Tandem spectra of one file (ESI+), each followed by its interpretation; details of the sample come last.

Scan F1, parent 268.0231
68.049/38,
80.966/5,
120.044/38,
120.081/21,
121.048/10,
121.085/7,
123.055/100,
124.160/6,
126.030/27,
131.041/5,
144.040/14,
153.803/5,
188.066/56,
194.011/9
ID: Assigned ions: 194.011 C5H8NO5S+, 188.066 C6H10N3O4+, 144.040 C4H6N3O3+, 126.030 C4H4N3O2+, 123.055 C6H7N2O+, 68.049 C4H6N+. Likely formula C6H9N3O7S ([M+H]+, ion C6H10N3O7S+). Likely class: Azoles. (p = 0.88). It comes off at 1.5 min.
Possible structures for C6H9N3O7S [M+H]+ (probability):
- 43% O=[N+]([O-])c1cnc(CO)n1CCOS(=O)(=O)O
- 9% O=[N+]([O-])c1cnc(COS(=O)(=O)O)n1CCO (in silico)
- 48% not listed

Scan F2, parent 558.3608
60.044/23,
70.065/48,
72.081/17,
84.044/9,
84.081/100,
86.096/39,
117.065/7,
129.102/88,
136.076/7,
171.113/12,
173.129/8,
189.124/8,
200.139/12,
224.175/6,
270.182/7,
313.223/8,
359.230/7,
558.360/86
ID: Fragments: 129.102 C6H13N2O+, 86.096 C5H12N+, 84.081 C5H10N+, 72.081 C4H10N+, 70.065 C4H8N+, 60.044 C2H6NO+. Tentative composition C25H48N7O7+. (p = 0.54). It comes off at 3.4 min.

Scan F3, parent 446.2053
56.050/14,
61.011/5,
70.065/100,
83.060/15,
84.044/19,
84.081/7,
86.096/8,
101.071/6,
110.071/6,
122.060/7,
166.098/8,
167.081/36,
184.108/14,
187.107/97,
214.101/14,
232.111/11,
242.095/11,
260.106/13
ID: Candidate ion formulas, none certain: C18H32N5O6S+, score 0.11. By mass alone: 167.081 C8H11N2O2+, 84.044 C4H6NO+, 70.065 C4H8N+. Possible markers: 84.044 (glutamate or glutamine fragment), 70.065 (proline immonium). It comes off at 3.1 min.

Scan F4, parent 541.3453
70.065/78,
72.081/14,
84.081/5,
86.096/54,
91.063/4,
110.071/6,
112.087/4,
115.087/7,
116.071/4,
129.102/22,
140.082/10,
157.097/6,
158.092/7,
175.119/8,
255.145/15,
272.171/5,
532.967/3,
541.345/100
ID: Tentative composition C24H45N8O6+. Another ion of the same compound would help confirm this. (p = 0.63). It comes off at 3.5 min.

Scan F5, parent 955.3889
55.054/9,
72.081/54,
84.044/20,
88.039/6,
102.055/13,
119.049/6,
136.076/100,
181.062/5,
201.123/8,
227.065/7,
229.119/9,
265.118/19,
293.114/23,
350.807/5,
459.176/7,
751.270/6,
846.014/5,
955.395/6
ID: By mass alone: 136.076 C8H10NO+, 84.044 C4H6NO+, 72.081 C4H10N+. Possible markers: 136.076 (tyrosine immonium), 84.044 (glutamate or glutamine fragment). It comes off at 3.5 min.

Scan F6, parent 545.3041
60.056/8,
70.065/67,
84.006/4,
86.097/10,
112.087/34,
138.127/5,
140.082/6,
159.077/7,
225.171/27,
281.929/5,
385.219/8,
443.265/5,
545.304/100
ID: Tentative composition C24H46N2NaO10+. Another ion of the same compound would help confirm this. (p = 0.75). It comes off at 1.4 min.

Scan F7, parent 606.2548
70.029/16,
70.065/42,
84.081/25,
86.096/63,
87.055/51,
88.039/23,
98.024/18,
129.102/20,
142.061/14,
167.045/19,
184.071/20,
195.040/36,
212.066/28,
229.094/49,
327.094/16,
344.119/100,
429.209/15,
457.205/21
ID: By mass alone: 87.055 C3H7N2O+, 86.096 C5H12N+, 70.065 C4H8N+. Possible markers: 70.065 (proline immonium). It comes off at 3.6 min.

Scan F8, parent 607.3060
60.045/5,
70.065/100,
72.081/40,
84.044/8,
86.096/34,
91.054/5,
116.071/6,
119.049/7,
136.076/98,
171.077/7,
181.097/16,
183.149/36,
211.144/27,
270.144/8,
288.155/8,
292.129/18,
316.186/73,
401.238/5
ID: Main product ions: 316.186 C14H26N3O5+, 136.076 C8H10NO+, 72.081 C4H10N+, 70.065 C4H8N+. Likely formula C28H42N6O9 ([M+H]+, ion C28H43N6O9+). (p = 0.87). It comes off at 3.5 min.

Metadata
Species: Mus musculus
Instrument: Q Exactive
Sample: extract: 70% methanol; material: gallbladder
Data set: BAAT knockout mouse metabolome
Tags: Mouse, bile acid, BAAT
